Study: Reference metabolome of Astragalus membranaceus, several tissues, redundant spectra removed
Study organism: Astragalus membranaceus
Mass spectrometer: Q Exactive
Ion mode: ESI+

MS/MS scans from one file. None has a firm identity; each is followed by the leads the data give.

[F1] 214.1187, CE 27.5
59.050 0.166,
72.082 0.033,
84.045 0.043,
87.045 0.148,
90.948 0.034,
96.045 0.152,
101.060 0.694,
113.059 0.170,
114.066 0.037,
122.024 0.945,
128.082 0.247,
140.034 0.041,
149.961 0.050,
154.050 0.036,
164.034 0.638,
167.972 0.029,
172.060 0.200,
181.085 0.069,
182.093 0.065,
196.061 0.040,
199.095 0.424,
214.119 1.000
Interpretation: Tentative composition C9H16N3O3+. (p = 0.63).
Annotated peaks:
- 59.050 C3H7O+
- 84.045 C4H6NO+
- 87.045 C4H7O2+
- 96.045 C5H6NO+
- 101.060 C5H9O2+
- 122.024 C6H4NO2+
- 128.082 C5H10N3O+
- 140.034 C6H6NO3+
- 182.093 C8H12N3O2+
- 199.095 C8H13N3O3+•
- 214.119 precursor

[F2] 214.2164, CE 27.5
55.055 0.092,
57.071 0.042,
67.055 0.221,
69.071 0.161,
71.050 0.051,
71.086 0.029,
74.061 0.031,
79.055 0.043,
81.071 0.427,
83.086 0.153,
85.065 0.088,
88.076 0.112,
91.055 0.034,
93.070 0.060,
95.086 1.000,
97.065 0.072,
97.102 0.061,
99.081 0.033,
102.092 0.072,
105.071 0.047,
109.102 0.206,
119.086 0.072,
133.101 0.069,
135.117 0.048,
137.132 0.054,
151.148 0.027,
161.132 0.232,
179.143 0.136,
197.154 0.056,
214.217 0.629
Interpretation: Tentative composition C13H28NO+. (p = 0.88).
Annotated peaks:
- 55.055 C4H7+
- 57.071 C4H9+
- 67.055 C5H7+
- 69.071 C5H9+
- 71.050 C4H7O+
- 79.055 C6H7+
- 81.071 C6H9+
- 83.086 C6H11+
- 85.065 C5H9O+
- 88.076 C4H10NO+
- 93.070 C7H9+
- 95.086 C7H11+
- 97.065 C6H9O+
- 97.102 C7H13+
- 102.092 C5H12NO+
- 109.102 C8H13+
- 137.132 C10H17+
- 214.217 precursor

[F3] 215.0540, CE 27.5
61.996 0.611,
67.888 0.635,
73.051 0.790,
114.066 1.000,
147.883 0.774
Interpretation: Tentative composition C8H8N4NaO2+. Some main peaks are unassigned, so the spectrum may be mixed.

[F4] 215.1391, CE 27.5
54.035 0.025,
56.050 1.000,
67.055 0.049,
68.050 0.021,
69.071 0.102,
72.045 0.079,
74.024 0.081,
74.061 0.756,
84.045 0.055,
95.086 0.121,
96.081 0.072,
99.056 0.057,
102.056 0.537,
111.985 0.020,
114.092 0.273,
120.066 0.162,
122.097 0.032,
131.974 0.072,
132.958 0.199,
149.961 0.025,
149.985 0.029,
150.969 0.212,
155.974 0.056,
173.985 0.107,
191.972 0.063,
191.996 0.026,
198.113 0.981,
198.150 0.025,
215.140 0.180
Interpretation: C10H19N2O3+; most likely C10H18N2O3 as [M+H]+. No structure assigned. Class: Carboxylic acids and derivatives. (p = 0.86).
Annotated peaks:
- 56.050 C3H6N+
- 67.055 C5H7+
- 69.071 C5H9+
- 72.045 C3H6NO+
- 74.024 C2H4NO2+
- 74.061 C3H8NO+
- 84.045 C4H6NO+
- 95.086 C7H11+
- 96.081 C6H10N+
- 99.056 C4H7N2O+
- 102.056 C4H8NO2+
- 114.092 C6H12NO+
- 120.066 C4H10NO3+
- 198.113 C10H16NO3+
- 215.140 precursor

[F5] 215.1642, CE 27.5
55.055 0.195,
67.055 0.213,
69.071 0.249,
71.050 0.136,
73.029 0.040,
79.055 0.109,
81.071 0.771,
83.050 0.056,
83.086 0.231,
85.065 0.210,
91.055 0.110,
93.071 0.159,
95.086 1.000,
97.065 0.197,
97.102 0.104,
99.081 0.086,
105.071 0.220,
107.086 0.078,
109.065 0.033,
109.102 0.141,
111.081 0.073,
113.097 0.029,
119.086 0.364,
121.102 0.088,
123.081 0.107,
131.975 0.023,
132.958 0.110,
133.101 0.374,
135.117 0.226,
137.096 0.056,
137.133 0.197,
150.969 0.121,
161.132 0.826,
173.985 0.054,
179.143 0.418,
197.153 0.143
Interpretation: C12H23O3+; most likely C12H22O3 as [M+H]+. No structure assigned. (p = 0.86).
Annotated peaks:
- 55.055 C4H7+
- 67.055 C5H7+
- 69.071 C5H9+
- 71.050 C4H7O+
- 73.029 C3H5O2+
- 79.055 C6H7+
- 81.071 C6H9+
- 83.050 C5H7O+
- 83.086 C6H11+
- 85.065 C5H9O+
- 91.055 C7H7+
- 93.071 C7H9+
- 95.086 C7H11+
- 97.065 C6H9O+
- 97.102 C7H13+
- 99.081 C6H11O+
- 105.071 C8H9+
- 107.086 C8H11+
- 109.102 C8H13+
- 111.081 C7H11O+
- 119.086 C9H11+
- 121.102 C9H13+
- 133.101 C10H13+
- 135.117 C10H15+
- 137.096 C9H13O+
- 137.133 C10H17+
- 161.132 C12H17+
- 179.143 C12H19O+
- 197.153 C12H21O2+

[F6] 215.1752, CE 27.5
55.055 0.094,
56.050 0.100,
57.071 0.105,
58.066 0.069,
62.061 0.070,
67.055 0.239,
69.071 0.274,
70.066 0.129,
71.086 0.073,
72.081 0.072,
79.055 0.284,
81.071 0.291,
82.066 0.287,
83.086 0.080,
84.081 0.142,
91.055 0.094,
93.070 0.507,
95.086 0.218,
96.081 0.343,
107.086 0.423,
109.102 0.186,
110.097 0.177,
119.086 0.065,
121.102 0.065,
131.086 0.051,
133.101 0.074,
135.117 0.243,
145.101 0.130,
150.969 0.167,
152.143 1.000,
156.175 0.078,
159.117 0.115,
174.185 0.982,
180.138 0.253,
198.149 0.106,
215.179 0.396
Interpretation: Tentative composition C11H23N2O2+. (p = 0.63).
Annotated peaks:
- 55.055 C4H7+
- 56.050 C3H6N+
- 57.071 C4H9+
- 58.066 C3H8N+
- 62.061 C2H8NO+
- 67.055 C5H7+
- 69.071 C5H9+
- 70.066 C4H8N+
- 71.086 C5H11+
- 72.081 C4H10N+
- 79.055 C6H7+
- 81.071 C6H9+
- 82.066 C5H8N+
- 83.086 C6H11+
- 84.081 C5H10N+
- 91.055 C7H7+
- 93.070 C7H9+
- 95.086 C7H11+
- 96.081 C6H10N+
- 107.086 C8H11+
- 109.102 C8H13+
- 110.097 C7H12N+
- 119.086 C9H11+
- 121.102 C9H13+
- 133.101 C10H13+
- 135.117 C10H15+
- 152.143 C10H18N+
- 156.175 C10H22N+
- 180.138 C11H18NO+
- 198.149 C11H20NO2+

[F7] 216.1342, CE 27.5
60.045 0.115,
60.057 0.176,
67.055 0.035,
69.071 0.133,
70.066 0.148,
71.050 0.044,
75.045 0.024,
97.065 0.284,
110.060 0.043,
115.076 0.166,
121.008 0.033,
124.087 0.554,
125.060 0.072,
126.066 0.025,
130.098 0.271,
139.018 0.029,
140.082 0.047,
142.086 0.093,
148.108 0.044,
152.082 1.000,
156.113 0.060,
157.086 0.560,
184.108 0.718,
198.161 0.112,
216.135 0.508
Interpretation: C9H18N3O3+; most likely C9H17N3O3 as [M+H]+. No structure assigned. (p = 0.85).
Annotated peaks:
- 60.045 C2H6NO+
- 69.071 C5H9+
- 70.066 C4H8N+
- 71.050 C4H7O+
- 97.065 C6H9O+
- 110.060 C6H8NO+
- 115.076 C6H11O2+
- 124.087 C6H10N3+
- 125.060 C7H9O2+
- 130.098 C5H12N3O+
- 140.082 C6H10N3O+
- 142.086 C7H12NO2+
- 148.108 C5H14N3O2+
- 152.082 C7H10N3O+
- 156.113 C7H14N3O+
- 157.086 C8H13O3+
- 184.108 C8H14N3O2+
- 216.135 precursor

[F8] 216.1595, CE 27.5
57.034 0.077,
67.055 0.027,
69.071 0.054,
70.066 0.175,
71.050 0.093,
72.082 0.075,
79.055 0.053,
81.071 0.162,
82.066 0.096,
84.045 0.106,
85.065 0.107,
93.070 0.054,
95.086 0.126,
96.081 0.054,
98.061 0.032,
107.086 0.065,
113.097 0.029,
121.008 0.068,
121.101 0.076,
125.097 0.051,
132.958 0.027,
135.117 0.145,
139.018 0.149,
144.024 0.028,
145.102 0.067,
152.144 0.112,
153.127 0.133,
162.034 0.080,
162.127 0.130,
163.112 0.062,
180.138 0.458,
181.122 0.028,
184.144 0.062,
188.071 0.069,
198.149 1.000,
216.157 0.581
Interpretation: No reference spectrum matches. Ranked ion formulas (unconfirmed): C11H22NO3+ 0.95. Top candidate: [M+H]+ of C11H21NO3. Assuming C11H22NO3+: assigned ions: 198.149 C11H20NO2+, 180.138 C11H18NO+, 163.112 C11H15O+, 162.127 C11H16N+, 153.127 C10H17O+, 152.144 C10H18N+, 145.102 C11H13+, 135.117 C10H15+, 125.097 C8H13O+, 121.101 C9H13+, 107.086 C8H11+, 96.081 C6H10N+, 95.086 C7H11+, 93.070 C7H9+, 85.065 C5H9O+, 84.045 C4H6NO+, 82.066 C5H8N+, 81.071 C6H9+, 79.055 C6H7+, 72.082 C4H10N+, 71.050 C4H7O+, 70.066 C4H8N+, 69.071 C5H9+, 57.034 C3H5O+. Mass differences fit H2O to 198.149, 2 H2O to 180.138, 3 H2O to 162.127, CH2O2 + H2O to 152.144.

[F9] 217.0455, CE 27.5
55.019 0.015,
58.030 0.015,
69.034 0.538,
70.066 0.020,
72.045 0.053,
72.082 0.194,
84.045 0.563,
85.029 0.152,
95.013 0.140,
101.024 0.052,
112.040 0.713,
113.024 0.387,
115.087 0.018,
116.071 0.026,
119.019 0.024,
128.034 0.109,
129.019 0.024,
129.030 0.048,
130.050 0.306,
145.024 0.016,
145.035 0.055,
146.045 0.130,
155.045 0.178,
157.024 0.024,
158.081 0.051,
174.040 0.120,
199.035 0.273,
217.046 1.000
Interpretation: Tentative composition C7H9N2O6+. (p = 0.78).
Annotated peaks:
- 69.034 C4H5O+
- 72.045 C3H6NO+
- 84.045 C4H6NO+
- 85.029 C4H5O2+
- 95.013 C5H3O2+
- 101.024 C4H5O3+
- 112.040 C5H6NO2+
- 113.024 C5H5O3+
- 128.034 C5H6NO3+
- 129.030 C4H5N2O3+
- 130.050 C5H8NO3+
- 146.045 C5H8NO4+
- 155.045 C6H7N2O3+
- 174.040 C6H8NO5+
- 199.035 C7H7N2O5+
- 217.046 precursor

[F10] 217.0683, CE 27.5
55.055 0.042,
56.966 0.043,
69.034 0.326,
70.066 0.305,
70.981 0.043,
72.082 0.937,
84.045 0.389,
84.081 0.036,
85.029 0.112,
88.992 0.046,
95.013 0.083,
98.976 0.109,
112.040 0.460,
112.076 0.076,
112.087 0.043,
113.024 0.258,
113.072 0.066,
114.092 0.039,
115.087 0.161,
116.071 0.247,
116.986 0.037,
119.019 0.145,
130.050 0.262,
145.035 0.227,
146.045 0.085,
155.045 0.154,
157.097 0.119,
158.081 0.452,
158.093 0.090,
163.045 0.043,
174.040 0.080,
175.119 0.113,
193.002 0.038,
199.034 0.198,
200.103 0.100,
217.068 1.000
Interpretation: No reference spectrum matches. No confident formula. Small ions: 174.040 C6H8NO5+, 146.045 C5H8NO4+, 113.072 C5H9N2O+, 112.076 C6H10NO+, 112.040 C5H6NO2+.

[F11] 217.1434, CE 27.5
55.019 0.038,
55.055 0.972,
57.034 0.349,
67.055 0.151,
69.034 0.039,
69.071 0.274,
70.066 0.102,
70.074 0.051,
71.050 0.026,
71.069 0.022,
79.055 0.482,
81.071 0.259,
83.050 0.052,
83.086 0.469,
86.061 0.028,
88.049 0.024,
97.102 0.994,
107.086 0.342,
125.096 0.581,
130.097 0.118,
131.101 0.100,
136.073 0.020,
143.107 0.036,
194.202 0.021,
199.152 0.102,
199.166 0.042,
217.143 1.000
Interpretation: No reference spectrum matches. No confident formula. Small ions: 125.096 C8H13O+, 97.102 C7H13+, 83.086 C6H11+, 83.050 C5H7O+, 81.071 C6H9+.

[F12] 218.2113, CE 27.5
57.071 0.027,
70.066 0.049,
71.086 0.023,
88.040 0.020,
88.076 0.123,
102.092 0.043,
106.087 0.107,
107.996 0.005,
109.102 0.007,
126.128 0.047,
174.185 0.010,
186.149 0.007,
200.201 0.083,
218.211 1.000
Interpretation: Tentatively 2-[2-hydroxyethyl(octyl)amino]ethanol, CCCCCCCCN(CCO)CCO (C12H27NO2, [M+H]+). (p = 0.58).
Annotated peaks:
- 57.071 C4H9+
- 70.066 C4H8N+
- 71.086 C5H11+
- 88.076 C4H10NO+
- 102.092 C5H12NO+
- 106.087 C4H12NO2+
- 109.102 C8H13+
- 174.185 C10H24NO+
- 200.201 C12H26NO+
- 218.211 precursor
Ranked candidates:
- 2-[2-hydroxyethyl(octyl)amino]ethanol, CCCCCCCCN(CCO)CCO as [M+H]+ 0.58
- Dodecanoic acid, CCCCCCCCCCCC(=O)O as [M+NH4]+ 0.07
- other 0.35

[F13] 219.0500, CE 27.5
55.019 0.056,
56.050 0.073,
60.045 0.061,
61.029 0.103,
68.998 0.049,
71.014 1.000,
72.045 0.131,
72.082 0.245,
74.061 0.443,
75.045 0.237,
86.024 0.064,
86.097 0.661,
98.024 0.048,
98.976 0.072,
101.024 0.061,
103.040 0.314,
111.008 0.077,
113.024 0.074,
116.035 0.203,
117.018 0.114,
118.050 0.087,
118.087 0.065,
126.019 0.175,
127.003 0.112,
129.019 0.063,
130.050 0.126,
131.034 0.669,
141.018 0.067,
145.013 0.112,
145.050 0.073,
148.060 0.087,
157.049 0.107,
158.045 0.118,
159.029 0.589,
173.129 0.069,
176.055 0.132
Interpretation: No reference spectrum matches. No confident formula. Mass differences fit C2H4O2 to 159.029. Small ions: 145.050 C6H9O4+, 145.013 C5H5O5+, 131.034 C5H7O4+, 129.019 C5H5O4+, 127.003 C5H3O4+, 126.019 C5H4NO3+, 117.018 C4H5O4+, 116.035 C4H6NO3+, 113.024 C5H5O3+, 111.008 C5H3O3+, 103.040 C4H7O3+, 101.024 C4H5O3+, 86.024 C3H4NO2+.

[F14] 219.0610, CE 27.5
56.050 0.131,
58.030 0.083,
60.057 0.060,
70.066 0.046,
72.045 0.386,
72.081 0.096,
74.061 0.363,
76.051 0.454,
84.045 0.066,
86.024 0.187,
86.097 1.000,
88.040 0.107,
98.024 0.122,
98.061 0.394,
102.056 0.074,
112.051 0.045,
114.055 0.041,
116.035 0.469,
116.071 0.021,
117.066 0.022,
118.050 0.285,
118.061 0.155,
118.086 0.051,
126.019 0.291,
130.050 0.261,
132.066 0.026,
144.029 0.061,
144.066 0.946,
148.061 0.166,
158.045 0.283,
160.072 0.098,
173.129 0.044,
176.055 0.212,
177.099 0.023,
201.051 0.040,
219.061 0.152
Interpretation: C7H11N2O6+; most likely C7H10N2O6 as [M+H]+. No structure assigned. (p = 0.77).
Annotated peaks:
- 56.050 C3H6N+
- 58.030 C2H4NO+
- 70.066 C4H8N+
- 72.045 C3H6NO+
- 72.081 C4H10N+
- 74.061 C3H8NO+
- 84.045 C4H6NO+
- 86.024 C3H4NO2+
- 88.040 C3H6NO2+
- 98.024 C4H4NO2+
- 98.061 C5H8NO+
- 102.056 C4H8NO2+
- 114.055 C5H8NO2+
- 116.035 C4H6NO3+
- 118.050 C4H8NO3+
- 126.019 C5H4NO3+
- 130.050 C5H8NO3+
- 144.029 C5H6NO4+
- 144.066 C6H10NO3+
- 148.061 C5H10NO4+
- 158.045 C6H8NO4+
- 176.055 C6H10NO5+
- 201.051 C7H9N2O5+
- 219.061 precursor

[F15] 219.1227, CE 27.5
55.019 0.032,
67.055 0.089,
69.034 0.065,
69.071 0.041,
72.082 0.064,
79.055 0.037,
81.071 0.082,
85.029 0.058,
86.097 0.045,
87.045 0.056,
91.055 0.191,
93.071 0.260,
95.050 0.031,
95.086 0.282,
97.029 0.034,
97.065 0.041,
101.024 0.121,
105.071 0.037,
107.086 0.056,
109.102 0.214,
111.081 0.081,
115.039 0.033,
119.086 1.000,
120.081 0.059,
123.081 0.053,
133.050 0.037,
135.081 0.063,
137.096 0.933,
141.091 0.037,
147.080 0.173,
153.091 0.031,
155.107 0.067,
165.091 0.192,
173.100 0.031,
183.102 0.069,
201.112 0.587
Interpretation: [M+H]+ of C10H18O5; a weak lead is 4-hydroxydecanedioic acid, O=C(O)CCCCCC(O)CCC(=O)O or something close to it. Class: Hydroxy acids and derivatives. (p = 0.68).
Annotated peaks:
- 67.055 C5H7+
- 69.034 C4H5O+
- 69.071 C5H9+
- 81.071 C6H9+
- 85.029 C4H5O2+
- 87.045 C4H7O2+
- 91.055 C7H7+
- 93.071 C7H9+
- 95.086 C7H11+
- 97.065 C6H9O+
- 101.024 C4H5O3+
- 107.086 C8H11+
- 109.102 C8H13+
- 111.081 C7H11O+
- 119.086 C9H11+
- 123.081 C8H11O+
- 135.081 C9H11O+
- 137.096 C9H13O+
- 147.080 C10H11O+
- 155.107 C9H15O2+
- 165.091 C10H13O2+
- 183.102 C10H15O3+
- 201.112 C10H17O4+
Ranked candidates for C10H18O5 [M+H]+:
- Hydroxysebacic acid, O=C(O)CCCCCCC(O)CC(=O)O 0.30
- 4-hydroxydecanedioic acid, O=C(O)CCCCCC(O)CCC(=O)O 0.05
- 5-Hydroxysebacate, O=C(O)CCCCC(O)CCCC(=O)O 0.05
- 2-Hydroxydecanedioic acid, O=C(O)CCCCCCCC(O)C(=O)O 0.03
- other 0.57

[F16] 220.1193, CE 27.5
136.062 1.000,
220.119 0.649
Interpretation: [M+H]+ of C10H13N5O; a weak lead is Zeatin, CC(=CCNc1nc[nH]c2ncnc1-2)CO or something close to it. Class: Imidazopyrimidines. (p = 0.53).
Annotated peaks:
- 136.062 C5H6N5+
- 220.119 precursor
Ranked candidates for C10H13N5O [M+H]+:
- Zeatin, CC(=CCNc1nc[nH]c2ncnc1-2)CO 0.48
- 3-(6-aminopurin-7-yl)cyclopentan-1-ol, Nc1ncnc2ncn(C3CCC(O)C3)c12 0.03
- other 0.49
